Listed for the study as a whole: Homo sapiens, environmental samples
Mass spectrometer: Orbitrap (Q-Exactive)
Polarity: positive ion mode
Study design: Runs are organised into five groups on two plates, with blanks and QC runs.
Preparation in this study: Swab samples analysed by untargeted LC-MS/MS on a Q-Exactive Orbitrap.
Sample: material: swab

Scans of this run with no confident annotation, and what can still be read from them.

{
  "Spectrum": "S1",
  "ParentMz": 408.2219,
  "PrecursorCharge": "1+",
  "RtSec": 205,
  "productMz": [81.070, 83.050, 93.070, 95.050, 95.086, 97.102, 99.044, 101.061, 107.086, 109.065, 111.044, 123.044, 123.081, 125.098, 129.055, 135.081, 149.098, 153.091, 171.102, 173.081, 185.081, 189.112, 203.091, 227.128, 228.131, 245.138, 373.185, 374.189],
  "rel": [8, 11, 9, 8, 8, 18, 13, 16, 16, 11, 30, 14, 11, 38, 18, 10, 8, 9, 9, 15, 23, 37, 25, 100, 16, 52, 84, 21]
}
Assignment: Tentative composition C18H34NO9+.
Peaks:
81.070 = C6H9+
83.050 = C5H7O+
93.070 = C7H9+
95.050 = C6H7O+
95.086 = C7H11+
97.102 = C7H13+
99.044 = C5H7O2+
107.086 = C8H11+
109.065 = C7H9O+
111.044 = C6H7O2+
123.044 = C7H7O2+
123.081 = C8H11O+
129.055 = C6H9O3+
135.081 = C9H11O+
153.091 = C9H13O2+
171.102 = C9H15O3+
173.081 = C8H13O4+
185.081 = C9H13O4+
189.112 = C9H17O4+
203.091 = C9H15O5+
227.128 = C12H19O4+
245.138 = C12H21O5+
373.185 = C18H29O8+ loss of H2O + NH3

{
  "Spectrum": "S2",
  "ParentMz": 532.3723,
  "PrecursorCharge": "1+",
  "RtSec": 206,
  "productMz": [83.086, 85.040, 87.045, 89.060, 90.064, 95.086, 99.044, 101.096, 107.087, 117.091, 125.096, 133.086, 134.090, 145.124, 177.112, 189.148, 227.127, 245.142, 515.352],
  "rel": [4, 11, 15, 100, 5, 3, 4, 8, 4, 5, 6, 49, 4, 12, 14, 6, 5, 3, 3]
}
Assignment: Low-mass fragments fit 133.086 C6H13O3+, 125.096 C8H13O+, 117.091 C6H13O2+, 101.096 C6H13O+, 89.060 C4H9O2+, 87.045 C4H7O2+, 85.040 C3H5N2O+.

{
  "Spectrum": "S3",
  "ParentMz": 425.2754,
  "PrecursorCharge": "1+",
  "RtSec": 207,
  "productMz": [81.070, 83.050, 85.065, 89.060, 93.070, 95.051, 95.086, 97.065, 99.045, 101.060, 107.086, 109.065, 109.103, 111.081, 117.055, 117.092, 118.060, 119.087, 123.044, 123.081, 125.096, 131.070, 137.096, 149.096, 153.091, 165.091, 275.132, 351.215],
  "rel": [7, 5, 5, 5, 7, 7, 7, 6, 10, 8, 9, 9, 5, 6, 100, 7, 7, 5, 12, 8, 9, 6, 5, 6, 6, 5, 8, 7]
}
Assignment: Tentative composition C20H41O9+. This ion alone may not settle the call.
Peaks:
81.070 = C6H9+
83.050 = C5H7O+
85.065 = C5H9O+
89.060 = C4H9O2+
93.070 = C7H9+
95.086 = C7H11+
97.065 = C6H9O+
99.045 = C5H7O2+
101.060 = C5H9O2+
107.086 = C8H11+
109.065 = C7H9O+
111.081 = C7H11O+
117.055 = C5H9O3+
117.092 = C6H13O2+
123.044 = C7H7O2+
123.081 = C8H11O+
125.096 = C8H13O+
131.070 = C6H11O3+
137.096 = C9H13O+
149.096 = C10H13O+
153.091 = C9H13O2+
165.091 = C10H13O2+

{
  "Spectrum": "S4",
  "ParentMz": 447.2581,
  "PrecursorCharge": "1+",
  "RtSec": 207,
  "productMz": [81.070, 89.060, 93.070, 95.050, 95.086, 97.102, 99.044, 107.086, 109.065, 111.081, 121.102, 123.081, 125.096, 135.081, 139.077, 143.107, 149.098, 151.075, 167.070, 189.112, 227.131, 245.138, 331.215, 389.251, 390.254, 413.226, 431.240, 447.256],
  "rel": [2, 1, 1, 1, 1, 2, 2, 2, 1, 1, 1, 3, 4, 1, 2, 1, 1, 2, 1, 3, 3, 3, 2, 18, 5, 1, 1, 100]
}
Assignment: Low-mass fragments fit 143.107 C8H15O2+, 135.081 C9H11O+, 125.096 C8H13O+, 123.081 C8H11O+, 121.102 C9H13+, 111.081 C7H11O+, 109.065 C7H9O+, 107.086 C8H11+, 99.044 C5H7O2+, 97.102 C7H13+, 95.086 C7H11+, 95.050 C6H7O+, 93.070 C7H9+, 89.060 C4H9O2+, 81.070 C6H9+.

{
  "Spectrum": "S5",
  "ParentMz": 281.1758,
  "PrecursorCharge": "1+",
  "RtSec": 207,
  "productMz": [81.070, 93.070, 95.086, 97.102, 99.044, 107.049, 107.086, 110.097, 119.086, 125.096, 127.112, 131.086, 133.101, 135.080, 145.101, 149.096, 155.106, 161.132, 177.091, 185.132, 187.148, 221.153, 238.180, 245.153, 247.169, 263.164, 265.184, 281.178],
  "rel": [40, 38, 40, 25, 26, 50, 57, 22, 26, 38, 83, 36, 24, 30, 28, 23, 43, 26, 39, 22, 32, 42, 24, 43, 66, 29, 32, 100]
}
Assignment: Low-mass fragments fit 161.132 C12H17+, 149.096 C10H13O+, 145.101 C11H13+, 135.080 C9H11O+, 133.101 C10H13+, 131.086 C10H11+, 127.112 C8H15O+, 125.096 C8H13O+, 119.086 C9H11+, 110.097 C7H12N+, 107.086 C8H11+, 107.049 C7H7O+, 99.044 C5H7O2+, 97.102 C7H13+, 95.086 C7H11+, 93.070 C7H9+, 81.070 C6H9+.

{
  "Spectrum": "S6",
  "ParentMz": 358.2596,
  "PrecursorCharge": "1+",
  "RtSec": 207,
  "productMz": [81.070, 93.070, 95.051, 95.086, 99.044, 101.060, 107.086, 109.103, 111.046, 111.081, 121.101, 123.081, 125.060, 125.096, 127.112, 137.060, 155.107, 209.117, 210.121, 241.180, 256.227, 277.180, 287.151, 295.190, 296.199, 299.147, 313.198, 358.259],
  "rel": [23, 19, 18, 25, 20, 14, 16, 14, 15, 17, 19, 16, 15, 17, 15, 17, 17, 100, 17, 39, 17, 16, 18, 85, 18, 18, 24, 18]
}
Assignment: Tentative composition C19H36NO5+.
Peaks:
81.070 = C6H9+
93.070 = C7H9+
95.086 = C7H11+
99.044 = C5H7O2+
101.060 = C5H9O2+
107.086 = C8H11+
111.081 = C7H11O+
121.101 = C9H13+
123.081 = C8H11O+
125.060 = C7H9O2+
125.096 = C8H13O+
127.112 = C8H15O+
137.060 = C8H9O2+
155.107 = C9H15O2+
241.180 = C14H25O3+
256.227 = C15H30NO2+
277.180 = C17H25O3+ loss of C2H11NO2
295.190 = C17H27O4+ loss of C2H9NO
296.199 = C17H28O4+•
358.259 = C19H36NO5+ precursor

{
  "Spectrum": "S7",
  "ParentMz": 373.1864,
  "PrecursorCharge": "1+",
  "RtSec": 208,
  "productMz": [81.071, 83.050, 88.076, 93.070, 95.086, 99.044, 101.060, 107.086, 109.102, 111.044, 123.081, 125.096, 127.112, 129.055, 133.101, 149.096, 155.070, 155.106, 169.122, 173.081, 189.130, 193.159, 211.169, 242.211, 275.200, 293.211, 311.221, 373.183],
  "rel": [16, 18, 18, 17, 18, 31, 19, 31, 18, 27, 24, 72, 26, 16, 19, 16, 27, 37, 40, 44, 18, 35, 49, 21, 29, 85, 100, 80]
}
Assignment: Low-mass fragments fit 155.106 C9H15O2+, 155.070 C8H11O3+, 149.096 C10H13O+, 133.101 C10H13+, 129.055 C6H9O3+, 127.112 C8H15O+, 125.096 C8H13O+, 123.081 C8H11O+, 111.044 C6H7O2+, 109.102 C8H13+, 107.086 C8H11+, 101.060 C5H9O2+, 99.044 C5H7O2+, 95.086 C7H11+, 93.070 C7H9+, 88.076 C4H10NO+, 83.050 C5H7O+.

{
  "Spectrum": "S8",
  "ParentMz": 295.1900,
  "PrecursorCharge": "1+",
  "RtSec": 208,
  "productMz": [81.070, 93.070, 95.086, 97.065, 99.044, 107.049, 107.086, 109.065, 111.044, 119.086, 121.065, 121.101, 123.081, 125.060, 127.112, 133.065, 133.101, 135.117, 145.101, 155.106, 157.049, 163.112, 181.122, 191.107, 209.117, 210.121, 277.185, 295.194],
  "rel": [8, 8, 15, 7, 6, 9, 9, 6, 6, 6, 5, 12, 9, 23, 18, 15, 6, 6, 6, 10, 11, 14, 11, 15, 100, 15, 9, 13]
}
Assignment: Likely formula C17H26O4 ([M+H]+, ion C17H27O4+).
Peaks:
81.070 = C6H9+
93.070 = C7H9+
95.086 = C7H11+
97.065 = C6H9O+
99.044 = C5H7O2+
107.049 = C7H7O+
107.086 = C8H11+
109.065 = C7H9O+
111.044 = C6H7O2+
119.086 = C9H11+
121.065 = C8H9O+
121.101 = C9H13+
123.081 = C8H11O+
125.060 = C7H9O2+
127.112 = C8H15O+
133.065 = C9H9O+
133.101 = C10H13+
135.117 = C10H15+
145.101 = C11H13+
155.106 = C9H15O2+
157.049 = C7H9O4+
163.112 = C11H15O+
181.122 = C11H17O2+
191.107 = C12H15O2+
209.117 = C12H17O3+ loss of C5H10O
295.194 = C17H27O4+ precursor

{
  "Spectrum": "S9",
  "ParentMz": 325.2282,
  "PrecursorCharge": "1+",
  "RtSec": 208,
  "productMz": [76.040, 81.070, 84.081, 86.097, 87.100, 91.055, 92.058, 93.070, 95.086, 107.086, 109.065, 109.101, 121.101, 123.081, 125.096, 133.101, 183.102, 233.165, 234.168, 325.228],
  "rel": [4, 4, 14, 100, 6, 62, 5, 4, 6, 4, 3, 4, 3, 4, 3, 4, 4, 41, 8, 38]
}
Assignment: [M]+ of C21H29N2O, probably Denatonium, CC[N+](CC)(CC(=O)Nc1c(C)cccc1C)Cc1ccccc1.
Peaks:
81.070 = C6H9+
84.081 = C5H10N+
86.097 = C5H12N+
91.055 = C7H7+ benzyl/tropylium
93.070 = C7H9+ (*Cc1ccccc1)
95.086 = C7H11+
107.086 = C8H11+ (*c1c(C)cccc1C)
233.165 = C14H21N2O+ loss of C7H8
325.228 = C21H29N2O+ precursor
Possible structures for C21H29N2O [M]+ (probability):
Denatonium, CC[N+](CC)(CC(=O)Nc1c(C)cccc1C)Cc1ccccc1, p=0.82
none of these, p=0.18

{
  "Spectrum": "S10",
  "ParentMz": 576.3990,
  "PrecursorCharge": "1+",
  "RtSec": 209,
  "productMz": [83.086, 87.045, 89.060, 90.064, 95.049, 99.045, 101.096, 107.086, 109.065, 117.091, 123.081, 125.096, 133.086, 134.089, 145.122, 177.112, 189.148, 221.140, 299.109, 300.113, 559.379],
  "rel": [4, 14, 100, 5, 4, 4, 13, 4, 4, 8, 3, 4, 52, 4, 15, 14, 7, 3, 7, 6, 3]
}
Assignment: Low-mass fragments fit 145.122 C8H17O2+, 133.086 C6H13O3+, 117.091 C6H13O2+, 101.096 C6H13O+, 89.060 C4H9O2+, 87.045 C4H7O2+.

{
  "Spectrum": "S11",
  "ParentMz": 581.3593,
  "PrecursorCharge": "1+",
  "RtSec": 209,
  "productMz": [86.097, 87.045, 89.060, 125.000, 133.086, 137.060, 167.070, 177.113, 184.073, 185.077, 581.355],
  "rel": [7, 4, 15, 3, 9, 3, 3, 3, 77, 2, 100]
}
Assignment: Low-mass fragments fit 133.086 C6H13O3+, 89.060 C4H9O2+, 86.097 C5H12N+.

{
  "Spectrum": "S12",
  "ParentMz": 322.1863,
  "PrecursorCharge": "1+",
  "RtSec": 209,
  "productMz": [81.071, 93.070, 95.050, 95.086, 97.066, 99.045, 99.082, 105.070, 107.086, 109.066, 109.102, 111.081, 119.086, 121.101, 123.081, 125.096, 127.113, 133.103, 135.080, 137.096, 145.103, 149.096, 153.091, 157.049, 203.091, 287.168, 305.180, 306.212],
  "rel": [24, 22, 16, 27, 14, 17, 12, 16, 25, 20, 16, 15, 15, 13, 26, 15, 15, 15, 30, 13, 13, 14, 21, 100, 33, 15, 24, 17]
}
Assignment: Low-mass fragments fit 125.096 C8H13O+, 121.101 C9H13+, 119.086 C9H11+, 111.081 C7H11O+, 109.102 C8H13+, 107.086 C8H11+, 105.070 C8H9+, 99.045 C5H7O2+, 95.086 C7H11+, 95.050 C6H7O+, 93.070 C7H9+.

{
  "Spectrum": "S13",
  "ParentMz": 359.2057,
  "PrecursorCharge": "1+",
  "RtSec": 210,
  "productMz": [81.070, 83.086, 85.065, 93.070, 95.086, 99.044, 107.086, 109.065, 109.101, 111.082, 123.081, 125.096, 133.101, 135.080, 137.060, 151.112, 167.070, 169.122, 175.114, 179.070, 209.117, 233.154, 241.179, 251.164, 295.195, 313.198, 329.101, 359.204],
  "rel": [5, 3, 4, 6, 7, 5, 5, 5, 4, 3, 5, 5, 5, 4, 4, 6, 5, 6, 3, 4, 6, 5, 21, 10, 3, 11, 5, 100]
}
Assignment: Low-mass fragments fit 169.122 C10H17O2+, 135.080 C9H11O+, 133.101 C10H13+, 125.096 C8H13O+, 123.081 C8H11O+, 109.101 C8H13+, 109.065 C7H9O+, 107.086 C8H11+, 99.044 C5H7O2+, 95.086 C7H11+, 93.070 C7H9+, 85.065 C5H9O+, 83.086 C6H11+, 81.070 C6H9+.

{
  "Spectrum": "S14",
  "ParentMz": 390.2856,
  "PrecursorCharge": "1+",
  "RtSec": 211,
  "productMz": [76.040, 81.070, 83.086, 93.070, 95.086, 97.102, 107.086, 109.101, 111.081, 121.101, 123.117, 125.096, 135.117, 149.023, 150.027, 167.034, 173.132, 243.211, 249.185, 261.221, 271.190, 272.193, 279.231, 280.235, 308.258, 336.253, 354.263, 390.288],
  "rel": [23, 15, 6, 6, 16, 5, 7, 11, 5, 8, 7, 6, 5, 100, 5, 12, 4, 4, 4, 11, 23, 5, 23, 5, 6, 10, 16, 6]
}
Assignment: Likely formula C20H39NO6 ([M+H]+, ion C20H40NO6+). A better scan would help confirm this.
Peaks:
76.040 = C2H6NO2+
81.070 = C6H9+
83.086 = C6H11+
93.070 = C7H9+
95.086 = C7H11+
97.102 = C7H13+
107.086 = C8H11+
109.101 = C8H13+
111.081 = C7H11O+
121.101 = C9H13+
123.117 = C9H15+
125.096 = C8H13O+
135.117 = C10H15+
149.023 = C8H5O3+
167.034 = C8H7O4+
173.132 = C13H17+
243.211 = C18H27+
261.221 = C18H29O+
271.190 = C15H27O4+
279.231 = C18H31O2+
336.253 = C20H34NO3+ loss of 3 H2O
354.263 = C20H36NO4+ loss of 2 H2O
390.288 = C20H40NO6+ precursor
Possible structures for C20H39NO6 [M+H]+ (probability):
O=C(O)CNC(=O)CCCCCCCC(O)C(O)CCCCCCCCO (in silico), p=0.11
none of these, p=0.89

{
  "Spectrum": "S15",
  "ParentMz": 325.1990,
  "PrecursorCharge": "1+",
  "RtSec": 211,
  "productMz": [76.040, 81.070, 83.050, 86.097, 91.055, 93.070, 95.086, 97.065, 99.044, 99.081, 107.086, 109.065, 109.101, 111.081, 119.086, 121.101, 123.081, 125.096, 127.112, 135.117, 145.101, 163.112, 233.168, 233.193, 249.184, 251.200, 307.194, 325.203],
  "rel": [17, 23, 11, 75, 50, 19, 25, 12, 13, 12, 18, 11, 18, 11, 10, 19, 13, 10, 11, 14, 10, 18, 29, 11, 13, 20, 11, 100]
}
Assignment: Losses from the precursor: C2H2O3 to 251.200. Low-mass fragments fit 145.101 C11H13+, 135.117 C10H15+, 127.112 C8H15O+, 125.096 C8H13O+, 123.081 C8H11O+, 121.101 C9H13+, 119.086 C9H11+, 111.081 C7H11O+, 109.101 C8H13+, 109.065 C7H9O+, 107.086 C8H11+, 99.081 C6H11O+, 99.044 C5H7O2+, 97.065 C6H9O+, 95.086 C7H11+, 93.070 C7H9+, 91.055 C7H7+, 86.097 C5H12N+, 83.050 C5H7O+, 81.070 C6H9+, 76.040 C2H6NO2+.

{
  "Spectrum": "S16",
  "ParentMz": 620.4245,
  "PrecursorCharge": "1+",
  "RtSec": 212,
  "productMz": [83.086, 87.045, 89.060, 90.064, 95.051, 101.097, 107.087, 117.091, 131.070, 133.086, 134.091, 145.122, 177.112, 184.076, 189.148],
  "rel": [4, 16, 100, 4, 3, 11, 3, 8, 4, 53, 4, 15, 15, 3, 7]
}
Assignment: Low-mass fragments fit 145.122 C8H17O2+, 133.086 C6H13O3+, 117.091 C6H13O2+, 101.097 C6H13O+, 89.060 C4H9O2+, 87.045 C4H7O2+.

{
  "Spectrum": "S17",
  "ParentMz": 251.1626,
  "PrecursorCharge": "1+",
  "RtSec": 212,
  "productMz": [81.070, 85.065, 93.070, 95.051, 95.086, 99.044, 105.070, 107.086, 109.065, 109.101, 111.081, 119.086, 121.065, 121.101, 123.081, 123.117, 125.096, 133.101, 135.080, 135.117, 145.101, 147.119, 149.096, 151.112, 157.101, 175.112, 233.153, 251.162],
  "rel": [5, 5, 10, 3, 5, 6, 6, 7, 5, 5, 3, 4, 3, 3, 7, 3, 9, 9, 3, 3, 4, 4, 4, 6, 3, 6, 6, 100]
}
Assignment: Losses from the precursor: H2O to 233.153. Low-mass fragments fit 151.112 C10H15O+, 149.096 C10H13O+, 145.101 C11H13+, 135.117 C10H15+, 135.080 C9H11O+, 133.101 C10H13+, 125.096 C8H13O+, 123.117 C9H15+, 123.081 C8H11O+, 121.101 C9H13+, 121.065 C8H9O+, 119.086 C9H11+, 111.081 C7H11O+, 109.101 C8H13+, 109.065 C7H9O+, 107.086 C8H11+, 105.070 C8H9+, 99.044 C5H7O2+, 95.086 C7H11+, 85.065 C5H9O+, 81.070 C6H9+.

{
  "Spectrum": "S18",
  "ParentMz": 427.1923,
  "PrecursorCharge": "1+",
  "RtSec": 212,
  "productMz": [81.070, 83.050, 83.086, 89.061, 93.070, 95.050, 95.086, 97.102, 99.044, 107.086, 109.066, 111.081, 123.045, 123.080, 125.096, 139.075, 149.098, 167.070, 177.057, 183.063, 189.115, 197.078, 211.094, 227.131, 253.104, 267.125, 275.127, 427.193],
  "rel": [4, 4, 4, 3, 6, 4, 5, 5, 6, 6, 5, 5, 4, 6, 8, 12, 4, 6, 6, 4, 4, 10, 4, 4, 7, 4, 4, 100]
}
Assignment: Tentative composition C19H32NaO9+. A better scan would help confirm this.
Peaks:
81.070 = C6H9+
83.050 = C5H7O+
83.086 = C6H11+
93.070 = C7H9+
95.050 = C6H7O+
95.086 = C7H11+
97.102 = C7H13+
99.044 = C5H7O2+
107.086 = C8H11+
111.081 = C7H11O+
123.080 = C8H11O+
125.096 = C8H13O+
139.075 = C8H11O2+
167.070 = C9H11O3+
183.063 = C7H12NaO4+
197.078 = C8H14NaO4+
211.094 = C9H16NaO4+
253.104 = C11H18NaO5+
427.193 = C19H32NaO9+ precursor

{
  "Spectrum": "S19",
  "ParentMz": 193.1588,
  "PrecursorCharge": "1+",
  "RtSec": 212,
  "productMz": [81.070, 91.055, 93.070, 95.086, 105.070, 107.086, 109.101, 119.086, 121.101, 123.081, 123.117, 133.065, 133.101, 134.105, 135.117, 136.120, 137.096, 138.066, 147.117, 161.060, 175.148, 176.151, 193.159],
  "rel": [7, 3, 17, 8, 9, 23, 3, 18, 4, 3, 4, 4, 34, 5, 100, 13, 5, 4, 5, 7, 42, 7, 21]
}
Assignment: Likely formula C13H20O ([M+H]+, ion C13H21O+).
Peaks:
81.070 = C6H9+
93.070 = C7H9+
95.086 = C7H11+ loss of C6H10O
105.070 = C8H9+ loss of C5H12O
107.086 = C8H11+ loss of C5H10O
119.086 = C9H11+ loss of C4H10O
121.101 = C9H13+ loss of C4H8O
123.117 = C9H15+ loss of C4H6O
133.101 = C10H13+ loss of C3H8O
135.117 = C10H15+ loss of C3H6O
137.096 = C9H13O+ loss of C4H8
147.117 = C11H15+ loss of C2H6O
175.148 = C13H19+ loss of H2O
193.159 = C13H21O+ precursor
Possible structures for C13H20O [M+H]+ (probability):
Ionone, CC(=O)C=CC1C(C)=CCCC1(C)C, p=0.10
1-(3-methyl-6-prop-1-en-2-ylcyclohex-2-en-1-yl)propan-2-one, C=C(C)C1CCC(C)=CC1CC(C)=O, p=0.05
pseudoionone, CC(=O)C=CC=C(C)CCC=C(C)C, p=0.04
none of these, p=0.81
